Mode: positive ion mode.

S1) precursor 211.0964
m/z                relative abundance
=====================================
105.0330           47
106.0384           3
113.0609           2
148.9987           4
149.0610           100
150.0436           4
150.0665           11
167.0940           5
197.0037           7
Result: [M+H]+ of C11H14O4, probably 2-(2-Hydroxyethoxy)ethyl benzoate, O=C(OCCOCCO)c1ccccc1. Estimated probability 0.75. Eluted at 2.6 min.
Chance of each structure for C11H14O4 [M+H]+: 2-(2-Hydroxyethoxy)ethyl benzoate, O=C(OCCOCCO)c1ccccc1 (0.75); other (0.25)
Assigned peaks: 105.0330: C7H5O+ benzoyl; 149.0610: C9H9O2+ (loss of C2H6O2)

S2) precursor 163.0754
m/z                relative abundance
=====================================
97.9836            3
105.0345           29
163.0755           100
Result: Best ion formula, uncertain: C10H11O2+. Estimated probability 0.68. Eluted at 2.6 min.
Chance of each structure: 3-hydroxypropyl benzoate, O=C(OCCCO)c1ccccc1 as [M+H-H2O]+ (0.10); Allyl benzoate, C=CCOC(=O)c1ccccc1 as [M+H]+ (0.05); Benzoylacetone, CC(=O)CC(=O)c1ccccc1 as [M+H]+ (0.04); other (0.81)
Assigned peaks: 105.0345: C7H5O+ (loss of C3H6O); 163.0755: C10H11O2+ (precursor)

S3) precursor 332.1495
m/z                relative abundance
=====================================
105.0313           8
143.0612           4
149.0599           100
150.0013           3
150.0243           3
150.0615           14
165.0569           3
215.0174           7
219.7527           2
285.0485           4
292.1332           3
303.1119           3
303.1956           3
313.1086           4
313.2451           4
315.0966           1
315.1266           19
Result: C18H22NO5+; most likely C18H18O5 as [M+NH4]+. No structure assigned. A better scan would help confirm this. Estimated probability 0.71. Eluted at 2.6 min.
Chance of each structure for C18H18O5 [M+NH4]+: Diethylene glycol dibenzoate, O=C(OCCOCCOC(=O)c1ccccc1)c1ccccc1 (0.32); other (0.68)
Assigned peaks: 149.0599: C9H9O2+

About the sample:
Instrument: maXis
Study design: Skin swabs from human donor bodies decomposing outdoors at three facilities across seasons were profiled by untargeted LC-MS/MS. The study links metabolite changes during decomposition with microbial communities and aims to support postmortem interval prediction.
Sample metadata: run type: blank; method: reverse phase C18, positive ESI, maXis II
Dataset: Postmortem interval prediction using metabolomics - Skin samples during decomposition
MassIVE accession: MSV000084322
